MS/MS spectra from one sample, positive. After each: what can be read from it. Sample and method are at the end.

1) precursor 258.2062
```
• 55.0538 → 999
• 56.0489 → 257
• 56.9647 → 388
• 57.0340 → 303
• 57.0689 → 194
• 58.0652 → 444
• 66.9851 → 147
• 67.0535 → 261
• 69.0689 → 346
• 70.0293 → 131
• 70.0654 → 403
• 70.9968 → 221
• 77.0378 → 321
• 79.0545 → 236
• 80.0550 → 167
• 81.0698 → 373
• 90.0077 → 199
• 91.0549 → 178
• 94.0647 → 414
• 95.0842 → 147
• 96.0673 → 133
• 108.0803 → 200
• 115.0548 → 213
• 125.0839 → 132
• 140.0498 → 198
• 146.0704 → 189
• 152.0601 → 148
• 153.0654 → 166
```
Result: Ion formula probably C14H28NO3+. A better scan would help confirm this. Confidence 0.81. Eluted at 7.5 min.
Peak formulas, by exact mass: 55.0538: C4H7+; 57.0340: C3H5O+; 57.0689: C4H9+; 67.0535: C5H7+; 69.0689: C5H9+; 77.0378: C6H5+; 79.0545: C6H7+; 81.0698: C6H9+; 91.0549: C7H7+; 115.0548: C9H7+

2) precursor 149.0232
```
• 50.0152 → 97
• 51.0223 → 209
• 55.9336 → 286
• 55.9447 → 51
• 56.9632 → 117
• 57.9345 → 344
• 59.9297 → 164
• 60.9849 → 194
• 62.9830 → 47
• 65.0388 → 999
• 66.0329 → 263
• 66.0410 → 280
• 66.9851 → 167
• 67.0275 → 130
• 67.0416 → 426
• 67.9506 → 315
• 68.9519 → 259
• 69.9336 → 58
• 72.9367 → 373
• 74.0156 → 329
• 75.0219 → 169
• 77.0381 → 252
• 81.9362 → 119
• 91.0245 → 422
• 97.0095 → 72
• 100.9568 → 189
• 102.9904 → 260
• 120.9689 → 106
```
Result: Composition C8H5O3+; not identified further. Some main peaks are unassigned, so the spectrum may be mixed. Eluted at 7.5 min.

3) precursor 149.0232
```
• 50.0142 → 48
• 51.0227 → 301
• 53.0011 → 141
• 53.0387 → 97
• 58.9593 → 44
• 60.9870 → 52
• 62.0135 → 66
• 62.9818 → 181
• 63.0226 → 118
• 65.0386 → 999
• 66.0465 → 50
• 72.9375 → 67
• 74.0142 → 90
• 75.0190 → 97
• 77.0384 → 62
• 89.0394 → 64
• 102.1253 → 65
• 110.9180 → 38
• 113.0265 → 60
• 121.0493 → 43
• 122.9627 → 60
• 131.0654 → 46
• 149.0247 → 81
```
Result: Composition C8H5O3+; not identified further. A better scan would help confirm this. Confidence 0.96. Eluted at 8.3 min.
Peak formulas, by exact mass: 51.0227: C4H3+; 53.0011: C3HO+; 63.0226: C5H3+; 65.0386: C5H5+; 77.0384: C6H5+; 149.0247: C8H5O3+ (precursor)

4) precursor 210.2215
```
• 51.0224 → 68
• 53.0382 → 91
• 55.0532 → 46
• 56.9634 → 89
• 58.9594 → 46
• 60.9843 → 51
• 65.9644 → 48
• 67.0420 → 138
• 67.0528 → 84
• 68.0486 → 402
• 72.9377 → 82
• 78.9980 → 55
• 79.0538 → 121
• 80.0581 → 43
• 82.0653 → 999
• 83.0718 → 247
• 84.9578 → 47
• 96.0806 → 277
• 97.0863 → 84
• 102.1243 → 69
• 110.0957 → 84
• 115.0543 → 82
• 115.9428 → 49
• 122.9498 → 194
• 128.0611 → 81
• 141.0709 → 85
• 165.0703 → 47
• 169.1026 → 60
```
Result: C14H28N+; most likely C14H27N as [M+H]+. No structure assigned. Confidence 0.74. Eluted at 7.8 min.
Peak formulas, by exact mass: 51.0224: C4H3+; 53.0382: C4H5+; 55.0532: C4H7+; 68.0486: C4H6N+; 79.0538: C6H7+; 82.0653: C5H8N+; 96.0806: C6H10N+; 110.0957: C7H12N+
Chance of each structure for C14H27N [M+H]+: Koreenceine B, CCCCCCCCCC1=NCCCC1: 38%; Tetradecanenitrile, CCCCCCCCCCCCCC#N: 3%; none of these: 59%

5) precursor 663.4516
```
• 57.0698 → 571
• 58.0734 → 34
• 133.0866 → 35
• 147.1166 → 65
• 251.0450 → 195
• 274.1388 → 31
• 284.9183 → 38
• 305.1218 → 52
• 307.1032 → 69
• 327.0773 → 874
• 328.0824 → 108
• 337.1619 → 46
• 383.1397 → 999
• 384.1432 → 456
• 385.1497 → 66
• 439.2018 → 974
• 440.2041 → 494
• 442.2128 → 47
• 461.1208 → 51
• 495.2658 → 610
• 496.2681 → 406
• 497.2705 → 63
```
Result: Likely Tris(2,4-di-tert-butylphenyl)phosphate, CC(C)(C)c1ccc(OP(=O)(Oc2ccc(C(C)(C)C)cc2C(C)(C)C)Oc2ccc(C(C)(C)C)cc2C(C)(C)C)c(C(C)(C)C)c1 or a close isomer (C42H63O4P, [M+H]+). Confidence 0.75. Eluted at 8.8 min.
Peak formulas, by exact mass: 57.0698: C4H9+; 147.1166: C11H15+; 327.0773: C18H16O4P+; 383.1397: C22H24O4P+; 439.2018: C26H32O4P+; 495.2658: C30H40O4P+
Chance of each structure for C42H63O4P [M+H]+: Tris(2,4-di-tert-butylphenyl)phosphate, CC(C)(C)c1ccc(OP(=O)(Oc2ccc(C(C)(C)C)cc2C(C)(C)C)Oc2ccc(C(C)(C)C)cc2C(C)(C)C)c(C(C)(C)C)c1: 40%; tris(3,5-ditert-butylphenyl) phosphate, CC(C)(C)c1cc(OP(=O)(Oc2cc(C(C)(C)C)cc(C(C)(C)C)c2)Oc2cc(C(C)(C)C)cc(C(C)(C)C)c2)cc(C(C)(C)C)c1: 3%; none of these: 57%

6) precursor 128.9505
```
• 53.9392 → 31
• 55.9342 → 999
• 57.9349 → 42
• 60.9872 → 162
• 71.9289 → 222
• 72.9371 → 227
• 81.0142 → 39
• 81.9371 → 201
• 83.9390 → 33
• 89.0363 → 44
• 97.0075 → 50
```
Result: Likely inorganic or metal-containing ion. Confidence 0.80. Eluted at 7.8 min.

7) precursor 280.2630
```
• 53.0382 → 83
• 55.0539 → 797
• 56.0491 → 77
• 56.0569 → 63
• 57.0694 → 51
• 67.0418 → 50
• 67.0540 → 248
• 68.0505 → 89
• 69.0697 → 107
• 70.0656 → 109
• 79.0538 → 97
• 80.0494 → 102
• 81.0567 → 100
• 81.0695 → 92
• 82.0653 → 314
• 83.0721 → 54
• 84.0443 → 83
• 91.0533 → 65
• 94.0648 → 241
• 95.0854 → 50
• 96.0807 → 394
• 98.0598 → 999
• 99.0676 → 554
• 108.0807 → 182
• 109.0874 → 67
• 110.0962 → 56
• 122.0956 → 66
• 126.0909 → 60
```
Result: C18H34NO+; most likely C18H33NO as [M+H]+. No structure assigned. Confidence 0.86. Eluted at 8.9 min.
Peak formulas, by exact mass: 53.0382: C4H5+; 55.0539: C4H7+; 56.0491: C3H6N+; 57.0694: C4H9+; 67.0540: C5H7+; 69.0697: C5H9+; 70.0656: C4H8N+; 79.0538: C6H7+; 80.0494: C5H6N+; 81.0695: C6H9+; 82.0653: C5H8N+; 84.0443: C4H6NO+; 91.0533: C7H7+; 94.0648: C6H8N+; 95.0854: C7H11+; 96.0807: C6H10N+; 98.0598: C5H8NO+; 108.0807: C7H10N+; 110.0962: C7H12N+; 122.0956: C8H12N+; 126.0909: C7H12NO+

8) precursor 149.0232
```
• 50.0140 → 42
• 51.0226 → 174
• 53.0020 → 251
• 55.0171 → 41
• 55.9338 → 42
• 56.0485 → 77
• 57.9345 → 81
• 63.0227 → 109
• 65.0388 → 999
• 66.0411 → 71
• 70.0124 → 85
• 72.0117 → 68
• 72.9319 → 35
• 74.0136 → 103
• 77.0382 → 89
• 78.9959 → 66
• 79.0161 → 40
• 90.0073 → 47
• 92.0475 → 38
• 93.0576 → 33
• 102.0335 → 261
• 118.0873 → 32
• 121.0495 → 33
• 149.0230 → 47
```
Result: Composition C8H5O3+; not identified further. A better scan would help confirm this. Confidence 0.95. Eluted at 7.3 min.
Peak formulas, by exact mass: 51.0226: C4H3+; 53.0020: C3HO+; 63.0227: C5H3+; 65.0388: C5H5+; 77.0382: C6H5+; 149.0230: C8H5O3+ (precursor)

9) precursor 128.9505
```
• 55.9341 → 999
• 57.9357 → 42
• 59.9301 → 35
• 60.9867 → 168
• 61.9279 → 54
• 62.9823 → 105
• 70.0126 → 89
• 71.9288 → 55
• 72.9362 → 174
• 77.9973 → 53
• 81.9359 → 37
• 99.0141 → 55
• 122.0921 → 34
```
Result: Likely inorganic or metal-containing ion. Confidence 0.80. Eluted at 8.1 min.

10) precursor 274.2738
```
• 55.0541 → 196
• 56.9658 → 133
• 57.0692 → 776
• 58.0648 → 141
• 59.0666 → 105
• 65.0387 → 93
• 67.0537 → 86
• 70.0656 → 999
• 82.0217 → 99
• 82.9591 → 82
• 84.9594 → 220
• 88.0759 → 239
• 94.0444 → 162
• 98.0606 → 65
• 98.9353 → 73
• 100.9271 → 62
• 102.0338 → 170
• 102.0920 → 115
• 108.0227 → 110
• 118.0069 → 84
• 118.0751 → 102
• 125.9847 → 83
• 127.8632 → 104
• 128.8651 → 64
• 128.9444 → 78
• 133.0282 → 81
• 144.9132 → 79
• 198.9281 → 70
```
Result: C16H36NO2+; most likely C16H35NO2 as [M+H]+. No structure assigned. Confidence 0.85. Eluted at 7.9 min.
Peak formulas, by exact mass: 55.0541: C4H7+; 57.0692: C4H9+; 58.0648: C3H8N+; 65.0387: C5H5+; 67.0537: C5H7+; 70.0656: C4H8N+; 88.0759: C4H10NO+; 102.0920: C5H12NO+
Chance of each structure: Lauryldiethanolamine, CCCCCCCCCCCCN(CCO)CCO as [M+H]+: 35%; Palmitic acid, CCCCCCCCCCCCCCCC(=O)O as [M+NH4]+: 12%; none of these: 53%

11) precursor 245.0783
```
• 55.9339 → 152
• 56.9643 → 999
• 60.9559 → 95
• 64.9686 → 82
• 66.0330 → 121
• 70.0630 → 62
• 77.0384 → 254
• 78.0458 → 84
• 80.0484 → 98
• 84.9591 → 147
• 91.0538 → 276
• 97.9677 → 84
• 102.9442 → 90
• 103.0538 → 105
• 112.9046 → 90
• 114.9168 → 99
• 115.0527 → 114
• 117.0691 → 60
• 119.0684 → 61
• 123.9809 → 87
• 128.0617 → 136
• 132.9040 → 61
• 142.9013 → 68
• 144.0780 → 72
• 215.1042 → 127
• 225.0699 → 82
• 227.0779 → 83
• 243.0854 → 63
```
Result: Ion formula probably C12H14NaO4+. Some main peaks are unassigned, so the spectrum may be mixed. Eluted at 8.4 min.

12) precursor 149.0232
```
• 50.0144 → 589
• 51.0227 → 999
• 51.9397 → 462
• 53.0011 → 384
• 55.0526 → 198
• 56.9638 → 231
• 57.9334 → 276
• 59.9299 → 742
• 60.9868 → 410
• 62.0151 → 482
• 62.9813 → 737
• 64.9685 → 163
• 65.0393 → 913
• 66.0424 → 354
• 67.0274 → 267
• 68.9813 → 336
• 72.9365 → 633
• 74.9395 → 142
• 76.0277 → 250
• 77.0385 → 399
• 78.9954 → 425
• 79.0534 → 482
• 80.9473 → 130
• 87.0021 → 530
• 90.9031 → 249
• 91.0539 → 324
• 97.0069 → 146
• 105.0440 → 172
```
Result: Composition C8H5O3+; not identified further. Some main peaks are unassigned, so the spectrum may be mixed. Eluted at 8.4 min.

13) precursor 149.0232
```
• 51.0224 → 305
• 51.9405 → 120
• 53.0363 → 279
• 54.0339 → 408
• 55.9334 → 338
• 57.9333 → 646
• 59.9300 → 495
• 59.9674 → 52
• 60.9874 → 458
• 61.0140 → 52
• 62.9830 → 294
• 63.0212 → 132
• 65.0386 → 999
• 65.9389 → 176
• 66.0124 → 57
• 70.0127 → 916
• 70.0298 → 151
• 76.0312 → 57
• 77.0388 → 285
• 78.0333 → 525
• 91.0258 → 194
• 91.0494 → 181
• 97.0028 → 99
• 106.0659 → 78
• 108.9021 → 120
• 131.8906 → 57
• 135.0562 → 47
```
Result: Composition C8H5O3+; not identified further. Some main peaks are unassigned, so the spectrum may be mixed. Eluted at 8.7 min.

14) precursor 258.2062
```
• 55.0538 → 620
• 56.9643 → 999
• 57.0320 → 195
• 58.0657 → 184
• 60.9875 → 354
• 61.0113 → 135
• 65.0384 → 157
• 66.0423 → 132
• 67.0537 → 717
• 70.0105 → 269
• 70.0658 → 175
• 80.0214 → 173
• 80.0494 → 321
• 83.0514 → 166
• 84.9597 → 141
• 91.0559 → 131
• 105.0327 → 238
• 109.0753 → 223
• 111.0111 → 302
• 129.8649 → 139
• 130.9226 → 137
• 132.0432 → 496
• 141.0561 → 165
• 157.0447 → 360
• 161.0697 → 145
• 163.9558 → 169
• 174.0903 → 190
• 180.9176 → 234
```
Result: C14H28NO3+; most likely C14H27NO3 as [M+H]+. No structure assigned. Some main peaks are unassigned, so the spectrum may be mixed. Eluted at 7.3 min.

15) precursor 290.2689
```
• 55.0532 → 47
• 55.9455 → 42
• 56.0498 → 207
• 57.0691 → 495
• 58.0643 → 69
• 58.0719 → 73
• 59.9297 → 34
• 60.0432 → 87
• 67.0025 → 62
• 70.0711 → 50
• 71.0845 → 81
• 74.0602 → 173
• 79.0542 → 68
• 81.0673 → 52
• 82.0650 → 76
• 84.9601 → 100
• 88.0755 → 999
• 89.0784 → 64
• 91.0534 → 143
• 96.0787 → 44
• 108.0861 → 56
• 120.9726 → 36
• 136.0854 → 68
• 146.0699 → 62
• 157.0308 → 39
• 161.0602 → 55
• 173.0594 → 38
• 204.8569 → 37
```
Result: C16H36NO3+; most likely C16H35NO3 as [M+H]+. No structure assigned. Confidence 0.82. Eluted at 8.0 min.
Peak formulas, by exact mass: 55.0532: C4H7+; 56.0498: C3H6N+; 57.0691: C4H9+; 58.0643: C3H8N+; 71.0845: C5H11+; 74.0602: C3H8NO+; 79.0542: C6H7+; 82.0650: C5H8N+; 88.0755: C4H10NO+; 91.0534: C7H7+

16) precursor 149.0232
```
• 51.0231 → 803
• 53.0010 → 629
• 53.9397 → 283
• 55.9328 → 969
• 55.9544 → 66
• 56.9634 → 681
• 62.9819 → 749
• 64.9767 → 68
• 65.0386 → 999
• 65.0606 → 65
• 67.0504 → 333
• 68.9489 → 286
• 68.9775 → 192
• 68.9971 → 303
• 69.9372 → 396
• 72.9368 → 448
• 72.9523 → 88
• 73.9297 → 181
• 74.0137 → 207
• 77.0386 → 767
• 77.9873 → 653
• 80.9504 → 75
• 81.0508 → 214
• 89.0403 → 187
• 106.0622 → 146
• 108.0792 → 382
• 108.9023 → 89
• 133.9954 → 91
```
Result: Composition C8H5O3+; not identified further. Some main peaks are unassigned, so the spectrum may be mixed. Eluted at 8.6 min.

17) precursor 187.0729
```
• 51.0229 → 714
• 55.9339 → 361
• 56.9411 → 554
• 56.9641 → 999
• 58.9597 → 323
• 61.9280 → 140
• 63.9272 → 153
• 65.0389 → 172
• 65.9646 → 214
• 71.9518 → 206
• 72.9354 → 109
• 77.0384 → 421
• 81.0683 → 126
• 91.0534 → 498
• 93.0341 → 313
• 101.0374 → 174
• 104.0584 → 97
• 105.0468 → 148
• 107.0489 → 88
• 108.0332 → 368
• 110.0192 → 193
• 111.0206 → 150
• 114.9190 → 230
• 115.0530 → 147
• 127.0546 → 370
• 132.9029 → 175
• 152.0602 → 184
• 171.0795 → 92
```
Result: Ion formula probably C10H12NaO2+. A better scan would help confirm this. Some main peaks are unassigned, so the spectrum may be mixed. Eluted at 8.4 min.

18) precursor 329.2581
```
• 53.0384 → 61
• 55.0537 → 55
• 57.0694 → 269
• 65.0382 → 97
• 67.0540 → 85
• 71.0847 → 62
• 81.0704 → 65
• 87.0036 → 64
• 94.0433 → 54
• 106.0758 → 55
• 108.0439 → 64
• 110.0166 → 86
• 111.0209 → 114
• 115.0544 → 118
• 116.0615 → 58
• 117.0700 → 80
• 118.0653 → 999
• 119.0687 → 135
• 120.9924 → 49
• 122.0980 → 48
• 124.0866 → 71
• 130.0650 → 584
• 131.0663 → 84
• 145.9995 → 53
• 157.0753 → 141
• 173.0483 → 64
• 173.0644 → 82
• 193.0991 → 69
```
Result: Fragments with one fitting formula: 157.0753 C10H9N2+, 130.0650 C9H8N+, 124.0866 C6H10N3+, 118.0653 C8H8N+, 117.0700 C9H9+, 115.0544 C9H7+, 81.0704 C6H9+, 71.0847 C5H11+, 67.0540 C5H7+, 65.0382 C5H5+, 57.0694 C4H9+, 55.0537 C4H7+, 53.0384 C4H5+. Possible markers: 130.0650 (indole methylene). Candidate ion formulas, none certain: C21H33N2O+ (64% of fragment height). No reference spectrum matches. Eluted at 8.7 min.

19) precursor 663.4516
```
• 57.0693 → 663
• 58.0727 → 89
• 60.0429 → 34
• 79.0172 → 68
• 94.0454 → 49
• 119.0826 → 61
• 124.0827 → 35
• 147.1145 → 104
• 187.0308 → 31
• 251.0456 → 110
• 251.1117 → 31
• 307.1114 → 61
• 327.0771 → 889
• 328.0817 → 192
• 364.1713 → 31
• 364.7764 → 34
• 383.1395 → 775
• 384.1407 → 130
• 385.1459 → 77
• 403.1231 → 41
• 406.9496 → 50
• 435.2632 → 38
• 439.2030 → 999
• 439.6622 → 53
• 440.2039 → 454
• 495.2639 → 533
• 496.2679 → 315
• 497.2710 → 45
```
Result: Likely Tris(2,4-di-tert-butylphenyl)phosphate, CC(C)(C)c1ccc(OP(=O)(Oc2ccc(C(C)(C)C)cc2C(C)(C)C)Oc2ccc(C(C)(C)C)cc2C(C)(C)C)c(C(C)(C)C)c1 or a close isomer (C42H63O4P, [M+H]+). Confidence 0.74. Eluted at 8.3 min.
Peak formulas, by exact mass: 57.0693: C4H9+; 79.0172: C5H3O+; 251.0456: C12H12O4P+; 307.1114: C23H15O+; 327.0771: C18H16O4P+; 383.1395: C22H24O4P+; 439.2030: C26H32O4P+; 495.2639: C30H40O4P+
Chance of each structure for C42H63O4P [M+H]+: Tris(2,4-di-tert-butylphenyl)phosphate, CC(C)(C)c1ccc(OP(=O)(Oc2ccc(C(C)(C)C)cc2C(C)(C)C)Oc2ccc(C(C)(C)C)cc2C(C)(C)C)c(C(C)(C)C)c1: 39%; tris(3,5-ditert-butylphenyl) phosphate, CC(C)(C)c1cc(OP(=O)(Oc2cc(C(C)(C)C)cc(C(C)(C)C)c2)Oc2cc(C(C)(C)C)cc(C(C)(C)C)c2)cc(C(C)(C)C)c1: 3%; none of these: 58%

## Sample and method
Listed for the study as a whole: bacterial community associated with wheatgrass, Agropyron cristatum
Acquired on: Agilent iFunnel 6550 Q-ToF LC/MS System
Study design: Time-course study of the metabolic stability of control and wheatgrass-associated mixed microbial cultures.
Material: mixed microbial culture
Data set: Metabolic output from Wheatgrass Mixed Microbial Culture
